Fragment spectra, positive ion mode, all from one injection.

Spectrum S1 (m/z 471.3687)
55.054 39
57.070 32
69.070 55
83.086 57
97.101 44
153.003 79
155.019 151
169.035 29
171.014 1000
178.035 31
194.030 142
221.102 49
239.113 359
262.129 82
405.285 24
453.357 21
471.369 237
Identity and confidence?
Tentative composition C27H51O6+. Another ion of the same compound would help confirm this. Much of the strong signal is not assigned to this ion. RT = 11.6 min

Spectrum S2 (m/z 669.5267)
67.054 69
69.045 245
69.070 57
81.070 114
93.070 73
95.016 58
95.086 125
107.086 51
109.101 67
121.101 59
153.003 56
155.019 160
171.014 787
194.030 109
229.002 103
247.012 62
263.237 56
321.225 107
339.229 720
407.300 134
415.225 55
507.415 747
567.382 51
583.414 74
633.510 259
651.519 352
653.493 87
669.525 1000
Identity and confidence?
Low-mass fragments fit 109.101 C8H13+, 107.086 C8H11+, 95.086 C7H11+, 93.070 C7H9+, 81.070 C6H9+, 69.070 C5H9+, 69.045 C3H5N2+, 67.054 C5H7+. No formula scored well. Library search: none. RT = 11.7 min

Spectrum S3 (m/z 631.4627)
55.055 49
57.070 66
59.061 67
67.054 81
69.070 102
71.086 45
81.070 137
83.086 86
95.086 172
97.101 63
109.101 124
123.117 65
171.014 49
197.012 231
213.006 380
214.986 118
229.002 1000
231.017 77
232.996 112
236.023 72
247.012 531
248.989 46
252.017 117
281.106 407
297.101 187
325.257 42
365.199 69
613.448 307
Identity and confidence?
Low-mass fragments fit 109.101 C8H13+, 97.101 C7H13+, 95.086 C7H11+, 83.086 C6H11+, 81.070 C6H9+, 69.070 C5H9+, 67.054 C5H7+, 59.061 C2H7N2+, 57.070 C4H9+. No formula scored well. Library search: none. RT = 11.6 min

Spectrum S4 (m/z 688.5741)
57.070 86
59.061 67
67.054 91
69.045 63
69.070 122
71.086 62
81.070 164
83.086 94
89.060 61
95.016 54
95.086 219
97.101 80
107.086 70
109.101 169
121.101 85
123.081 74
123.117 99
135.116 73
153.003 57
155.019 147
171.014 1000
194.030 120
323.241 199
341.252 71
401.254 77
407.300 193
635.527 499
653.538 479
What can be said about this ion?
Mass differences fit H2O + NH3 to 653.538. Low-mass fragments fit 109.101 C8H13+, 107.086 C8H11+, 97.101 C7H13+, 95.086 C7H11+, 89.060 C4H9O2+, 83.086 C6H11+, 81.070 C6H9+, 71.086 C5H11+, 69.070 C5H9+, 69.045 C3H5N2+, 67.054 C5H7+, 59.061 C2H7N2+, 57.070 C4H9+. No formula scored well. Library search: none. RT = 11.6 min

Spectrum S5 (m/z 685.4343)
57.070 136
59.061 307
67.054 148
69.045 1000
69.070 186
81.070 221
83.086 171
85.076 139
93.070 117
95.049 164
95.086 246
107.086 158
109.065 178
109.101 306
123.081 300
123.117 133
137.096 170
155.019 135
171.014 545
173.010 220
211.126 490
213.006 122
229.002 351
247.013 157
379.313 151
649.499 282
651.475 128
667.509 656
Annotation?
Tentative composition C42H63NaO4P+. Another ion of the same compound would help confirm this. RT = 11.6 min

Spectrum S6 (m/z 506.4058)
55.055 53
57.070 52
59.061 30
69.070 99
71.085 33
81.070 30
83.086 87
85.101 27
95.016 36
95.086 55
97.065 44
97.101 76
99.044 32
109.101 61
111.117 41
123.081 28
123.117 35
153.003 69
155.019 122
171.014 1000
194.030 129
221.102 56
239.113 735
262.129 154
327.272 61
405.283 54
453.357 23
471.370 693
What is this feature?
Mass differences fit H2O + NH3 to 471.370. Low-mass fragments fit 109.101 C8H13+, 97.101 C7H13+, 95.086 C7H11+, 83.086 C6H11+, 69.070 C5H9+, 57.070 C4H9+, 55.055 C4H7+. No formula scored well. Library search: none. RT = 11.6 min

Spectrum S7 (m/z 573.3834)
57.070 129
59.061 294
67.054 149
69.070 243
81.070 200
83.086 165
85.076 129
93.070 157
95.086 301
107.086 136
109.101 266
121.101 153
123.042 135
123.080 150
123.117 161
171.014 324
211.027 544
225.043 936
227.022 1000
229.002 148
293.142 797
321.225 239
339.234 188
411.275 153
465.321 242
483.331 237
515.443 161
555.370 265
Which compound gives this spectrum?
Low-mass fragments fit 109.101 C8H13+, 107.086 C8H11+, 95.086 C7H11+, 93.070 C7H9+, 85.076 C4H9N2+, 83.086 C6H11+, 81.070 C6H9+, 69.070 C5H9+, 67.054 C5H7+, 59.061 C2H7N2+, 57.070 C4H9+. No formula scored well. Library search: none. RT = 11.6 min

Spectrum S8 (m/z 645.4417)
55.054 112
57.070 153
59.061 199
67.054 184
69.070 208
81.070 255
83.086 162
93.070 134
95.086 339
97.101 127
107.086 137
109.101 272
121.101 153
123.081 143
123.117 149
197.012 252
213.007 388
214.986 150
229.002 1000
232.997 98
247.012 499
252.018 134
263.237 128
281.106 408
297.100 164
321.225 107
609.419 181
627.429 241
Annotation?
Low-mass fragments fit 109.101 C8H13+, 107.086 C8H11+, 97.101 C7H13+, 95.086 C7H11+, 93.070 C7H9+, 83.086 C6H11+, 81.070 C6H9+, 69.070 C5H9+, 67.054 C5H7+, 59.061 C2H7N2+, 57.070 C4H9+, 55.054 C4H7+. No formula scored well. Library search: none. RT = 11.7 min

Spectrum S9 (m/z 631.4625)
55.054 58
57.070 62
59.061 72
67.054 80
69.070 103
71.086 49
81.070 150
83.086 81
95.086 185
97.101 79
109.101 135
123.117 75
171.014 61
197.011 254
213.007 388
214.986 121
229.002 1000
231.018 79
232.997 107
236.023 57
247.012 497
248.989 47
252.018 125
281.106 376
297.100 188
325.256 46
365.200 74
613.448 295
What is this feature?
Low-mass fragments fit 109.101 C8H13+, 97.101 C7H13+, 95.086 C7H11+, 83.086 C6H11+, 81.070 C6H9+, 69.070 C5H9+, 67.054 C5H7+, 59.061 C2H7N2+, 57.070 C4H9+, 55.054 C4H7+. No formula scored well. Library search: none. RT = 11.7 min

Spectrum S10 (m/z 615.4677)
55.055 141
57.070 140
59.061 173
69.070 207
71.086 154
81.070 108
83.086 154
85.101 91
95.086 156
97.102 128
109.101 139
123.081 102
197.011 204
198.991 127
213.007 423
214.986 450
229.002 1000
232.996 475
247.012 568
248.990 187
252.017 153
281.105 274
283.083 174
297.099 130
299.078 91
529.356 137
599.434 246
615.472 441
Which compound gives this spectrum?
Low-mass fragments fit 109.101 C8H13+, 97.102 C7H13+, 95.086 C7H11+, 85.101 C6H13+, 83.086 C6H11+, 81.070 C6H9+, 71.086 C5H11+, 69.070 C5H9+, 59.061 C2H7N2+, 57.070 C4H9+, 55.055 C4H7+. No formula scored well. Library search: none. RT = 11.6 min

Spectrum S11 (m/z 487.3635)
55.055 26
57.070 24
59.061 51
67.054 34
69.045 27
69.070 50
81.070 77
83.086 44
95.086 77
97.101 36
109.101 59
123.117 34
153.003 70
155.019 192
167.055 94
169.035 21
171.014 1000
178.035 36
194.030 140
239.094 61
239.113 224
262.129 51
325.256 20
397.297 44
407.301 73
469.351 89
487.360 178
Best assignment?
Low-mass fragments fit 109.101 C8H13+, 95.086 C7H11+, 81.070 C6H9+, 59.061 C2H7N2+. No formula scored well. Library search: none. RT = 11.6 min

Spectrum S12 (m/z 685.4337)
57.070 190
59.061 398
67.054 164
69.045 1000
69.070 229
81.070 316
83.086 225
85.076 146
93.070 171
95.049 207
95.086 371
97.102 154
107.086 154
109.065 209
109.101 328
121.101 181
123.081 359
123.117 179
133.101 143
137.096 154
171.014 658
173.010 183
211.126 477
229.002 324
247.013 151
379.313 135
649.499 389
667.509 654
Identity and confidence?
Low-mass fragments fit 137.096 C9H13O+, 133.101 C10H13+, 109.101 C8H13+, 109.065 C7H9O+, 107.086 C8H11+, 97.102 C7H13+, 95.086 C7H11+, 95.049 C6H7O+, 93.070 C7H9+, 85.076 C4H9N2+, 83.086 C6H11+, 81.070 C6H9+, 69.070 C5H9+, 69.045 C3H5N2+, 67.054 C5H7+, 59.061 C2H7N2+, 57.070 C4H9+. No formula scored well. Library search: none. RT = 11.7 min

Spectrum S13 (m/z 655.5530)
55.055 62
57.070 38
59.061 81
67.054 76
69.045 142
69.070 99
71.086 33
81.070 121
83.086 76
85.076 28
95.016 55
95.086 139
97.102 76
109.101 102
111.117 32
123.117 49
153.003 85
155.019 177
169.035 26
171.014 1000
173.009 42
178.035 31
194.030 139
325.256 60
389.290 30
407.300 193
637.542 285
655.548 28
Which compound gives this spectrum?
Mass differences fit H2O to 637.542. Low-mass fragments fit 109.101 C8H13+, 97.102 C7H13+, 95.086 C7H11+, 83.086 C6H11+, 81.070 C6H9+, 69.070 C5H9+, 69.045 C3H5N2+, 67.054 C5H7+, 59.061 C2H7N2+, 55.055 C4H7+. No formula scored well. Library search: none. RT = 11.6 min

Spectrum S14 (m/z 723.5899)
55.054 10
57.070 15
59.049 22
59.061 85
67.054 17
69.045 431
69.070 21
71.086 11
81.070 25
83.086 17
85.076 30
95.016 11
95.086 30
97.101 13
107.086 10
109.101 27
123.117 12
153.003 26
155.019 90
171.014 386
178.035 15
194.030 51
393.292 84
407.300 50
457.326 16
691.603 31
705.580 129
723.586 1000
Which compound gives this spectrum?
Mass differences fit H2O to 705.580. Low-mass fragments fit 109.101 C8H13+, 95.086 C7H11+, 85.076 C4H9N2+, 81.070 C6H9+, 69.045 C3H5N2+, 59.061 C2H7N2+, 59.049 C3H7O+. No formula scored well. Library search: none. RT = 11.6 min

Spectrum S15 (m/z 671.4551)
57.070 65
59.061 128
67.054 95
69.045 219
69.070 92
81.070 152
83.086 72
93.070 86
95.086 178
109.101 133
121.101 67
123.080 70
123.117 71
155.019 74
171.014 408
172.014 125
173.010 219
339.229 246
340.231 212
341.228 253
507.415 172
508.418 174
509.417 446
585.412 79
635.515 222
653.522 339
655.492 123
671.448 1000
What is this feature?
Low-mass fragments fit 109.101 C8H13+, 95.086 C7H11+, 93.070 C7H9+, 83.086 C6H11+, 81.070 C6H9+, 69.070 C5H9+, 69.045 C3H5N2+, 67.054 C5H7+, 59.061 C2H7N2+, 57.070 C4H9+. No formula scored well. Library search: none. RT = 11.6 min

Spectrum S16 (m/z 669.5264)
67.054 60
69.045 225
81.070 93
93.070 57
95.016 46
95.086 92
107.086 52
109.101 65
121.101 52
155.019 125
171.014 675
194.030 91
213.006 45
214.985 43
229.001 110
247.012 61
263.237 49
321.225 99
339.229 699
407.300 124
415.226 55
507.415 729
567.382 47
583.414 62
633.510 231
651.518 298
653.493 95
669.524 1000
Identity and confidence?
Low-mass fragments fit 109.101 C8H13+, 107.086 C8H11+, 95.086 C7H11+, 93.070 C7H9+, 81.070 C6H9+, 69.045 C3H5N2+, 67.054 C5H7+. No formula scored well. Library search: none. RT = 11.6 min

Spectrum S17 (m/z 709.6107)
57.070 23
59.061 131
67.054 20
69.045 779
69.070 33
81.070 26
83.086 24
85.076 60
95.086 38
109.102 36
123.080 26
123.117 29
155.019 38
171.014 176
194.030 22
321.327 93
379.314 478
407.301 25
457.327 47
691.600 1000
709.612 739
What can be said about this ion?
Mass differences fit H2O to 691.600. Low-mass fragments fit 85.076 C4H9N2+, 69.045 C3H5N2+, 59.061 C2H7N2+. No formula scored well. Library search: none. RT = 11.7 min

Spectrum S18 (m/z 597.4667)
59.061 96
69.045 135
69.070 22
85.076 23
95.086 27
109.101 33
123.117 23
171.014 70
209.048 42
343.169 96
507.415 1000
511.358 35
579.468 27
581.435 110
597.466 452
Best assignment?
Low-mass fragments fit 69.045 C3H5N2+, 59.061 C2H7N2+. Tentative formulas, best first: C34H65N2O4S+, score 0.13. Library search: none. RT = 11.6 min

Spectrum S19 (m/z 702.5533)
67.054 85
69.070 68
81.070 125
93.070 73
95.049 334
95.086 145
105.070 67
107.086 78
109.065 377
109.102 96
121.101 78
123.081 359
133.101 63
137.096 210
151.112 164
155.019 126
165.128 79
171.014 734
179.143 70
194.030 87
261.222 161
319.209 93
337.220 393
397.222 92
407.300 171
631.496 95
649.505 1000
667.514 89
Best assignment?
Low-mass fragments fit 165.128 C11H17O+, 151.112 C10H15O+, 137.096 C9H13O+, 133.101 C10H13+, 109.102 C8H13+, 109.065 C7H9O+, 107.086 C8H11+, 105.070 C8H9+, 95.086 C7H11+, 95.049 C6H7O+, 93.070 C7H9+, 81.070 C6H9+, 69.070 C5H9+, 67.054 C5H7+. No formula scored well. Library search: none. RT = 11.6 min

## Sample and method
Acquired on: Q Exactive
Study design: An interlaboratory ring trial of non-targeted LC-MS/MS for dissolved organic matter. Seawater DOM extract was mixed with different proportions of Synechococcus algal extract and compared with an algae-only sample and a process blank with standards.
Method: positive mode, Q Exactive, MS2 DDA
Run type: pooled QC
Title: DOM LCMS Interlab Ring Trial - Lab 2
